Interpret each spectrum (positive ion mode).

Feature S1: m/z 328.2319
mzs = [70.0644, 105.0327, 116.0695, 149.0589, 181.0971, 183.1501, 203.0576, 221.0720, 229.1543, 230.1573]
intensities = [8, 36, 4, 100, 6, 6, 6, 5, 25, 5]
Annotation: Ion formula probably C14H34NO7+. The call may need more than this one scan. Estimated probability 0.56. Eluted at 2.1 min.
Assigned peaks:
  m/z 105.0327 C7H5O+
  m/z 149.0589 C9H9O2+ (loss of C5H25NO5)
Structure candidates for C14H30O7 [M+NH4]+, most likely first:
  CCC(CO)(CO)COCCOCCOCCOCCO, p=0.22
  something else, p=0.78

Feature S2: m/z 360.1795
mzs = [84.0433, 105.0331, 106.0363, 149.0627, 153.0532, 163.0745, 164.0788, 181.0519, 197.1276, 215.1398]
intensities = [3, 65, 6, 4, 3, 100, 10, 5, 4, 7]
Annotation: Tentatively Di(propylene glycol) dibenzoate, CC(COCC(C)OC(=O)c1ccccc1)OC(=O)c1ccccc1 (C20H22O5, [M+NH4]+). Estimated probability 0.62. Eluted at 2.2 min.
Assigned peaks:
  m/z 105.0331 C7H5O+
  m/z 163.0745 C10H11O2+ (loss of C10H15NO3)
Structure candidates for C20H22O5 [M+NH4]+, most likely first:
  Di(propylene glycol) dibenzoate, CC(COCC(C)OC(=O)c1ccccc1)OC(=O)c1ccccc1, p=0.62
  2-(2-benzoyloxypropoxy)propyl benzoate, CC(COC(=O)c1ccccc1)OCC(C)OC(=O)c1ccccc1, p=0.14
  2-(1-benzoyloxypropan-2-yloxy)propyl benzoate, CC(COC(=O)c1ccccc1)OC(C)COC(=O)c1ccccc1, p=0.06
  3-(3-benzoyloxypropoxy)propyl benzoate, O=C(OCCCOCCCOC(=O)c1ccccc1)c1ccccc1, p=0.04
  something else, p=0.14

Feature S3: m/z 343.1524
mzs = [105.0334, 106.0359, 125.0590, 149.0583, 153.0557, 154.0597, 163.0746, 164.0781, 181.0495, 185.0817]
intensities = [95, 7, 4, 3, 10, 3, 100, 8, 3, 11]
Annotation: Tentatively Di(propylene glycol) dibenzoate, CC(COCC(C)OC(=O)c1ccccc1)OC(=O)c1ccccc1 (C20H22O5, [M+H]+). Estimated probability 0.60. Eluted at 2.4 min.
Assigned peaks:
  m/z 105.0334 C7H5O+
  m/z 163.0746 C10H11O2+ (loss of C10H12O3)
  m/z 185.0817 C9H13O4+ (loss of C11H10O)
Structure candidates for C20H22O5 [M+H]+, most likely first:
  Di(propylene glycol) dibenzoate, CC(COCC(C)OC(=O)c1ccccc1)OC(=O)c1ccccc1, p=0.60
  2-(2-benzoyloxypropoxy)propyl benzoate, CC(COC(=O)c1ccccc1)OCC(C)OC(=O)c1ccccc1, p=0.11
  3-(3-benzoyloxypropoxy)propyl benzoate, O=C(OCCCOCCCOC(=O)c1ccccc1)c1ccccc1, p=0.10
  2-(1-benzoyloxypropan-2-yloxy)propyl benzoate, CC(COC(=O)c1ccccc1)OC(C)COC(=O)c1ccccc1, p=0.09
  something else, p=0.10

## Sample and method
Species: Homo sapiens
MS platform: maXis
Preparation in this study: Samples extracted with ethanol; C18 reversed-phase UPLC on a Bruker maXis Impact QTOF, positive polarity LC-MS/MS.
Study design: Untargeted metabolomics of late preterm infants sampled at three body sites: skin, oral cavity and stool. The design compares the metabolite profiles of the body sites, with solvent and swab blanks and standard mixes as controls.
Method: C18 RP-UPLC maXis Impact positive mode
Material: oral cavity swab
Clinical group: healthy late preterm infant
